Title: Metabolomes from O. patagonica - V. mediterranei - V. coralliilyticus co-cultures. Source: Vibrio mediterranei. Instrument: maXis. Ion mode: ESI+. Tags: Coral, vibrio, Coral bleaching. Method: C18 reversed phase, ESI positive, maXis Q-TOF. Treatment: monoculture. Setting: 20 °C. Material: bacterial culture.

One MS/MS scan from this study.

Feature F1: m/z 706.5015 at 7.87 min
m=121.0998;h=18 m=149.1338;h=19 [C11H17+] m=237.2180;h=26 m=311.2623;h=47 m=545.4583;h=19 [C35H61O4+] m=545.5084;h=22 [C33H70O3P+] m=547.4717;h=34 [C35H63O4+] m=563.4662;h=23 [C35H63O5+]
m=565.4839;h=100 [C35H65O5+] m=566.4902;h=21
Call: Best ion formula, uncertain: C37H73NO9P+. Estimated probability 0.68.
Chance of each structure for C37H72NO9P [M+H]+: CCCCCCC=CCCCCCCCC(=O)OC(O)(COC(=O)CCCCCCCCCCCCCCC)COP(=O)(O)OCCN (0.20); not listed (0.80)
